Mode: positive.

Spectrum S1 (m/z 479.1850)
• 84.0452 ... 16 "C4H6NO+"
• 86.0978 ... 16
• 96.0455 ... 16
• 126.0502 ... 16
• 138.0557 ... 100 "C7H8NO2+"
• 139.0549 ... 16 "C11H7+"
• 144.0649 ... 30 "C6H10NO3+"
• 147.1131 ... 10 "C6H15N2O2+"
• 186.0762 ... 10 "C8H12NO4+"
• 202.1093 ... 10 "C12H14N2O+•"
• 238.1199 ... 11 "C13H18O4+•"
• 299.1730 ... 10 "C15H25NO5+•"
• 344.6544 ... 11
• 417.0650 ... 9
What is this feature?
Ion formula probably C19H31N2O12+. A better scan would help confirm this. Elutes at 79 s.
Possible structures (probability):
(NAG)(anNAM)-None, CC(=O)NC1C(OC2C3COC(O3)C(NC(C)=O)C2OC(C)C(=O)O)OC(CO)C(O)C1O as [M+H]+: 0.18
(NAG)(NAM)-None, CC(=O)NC1C(OC2C(CO)OC(O)C(NC(C)=O)C2OC(C)C(=O)O)OC(CO)C(O)C1O as [M+H-H2O]+: 0.03
other: 0.79

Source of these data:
Species: Fusobacterium periodonticum
Mass spectrometer: maXis
Run details: method: polar C18 reverse phase, positive ESI, maXis Q-ToF; extract: methanol; material: bacterial culture; time: 72 h anaerobic incubation; medium: fecal culture medium with bile salts; strain: Fusobacterium periodonticum 1_A_54/D10
Project: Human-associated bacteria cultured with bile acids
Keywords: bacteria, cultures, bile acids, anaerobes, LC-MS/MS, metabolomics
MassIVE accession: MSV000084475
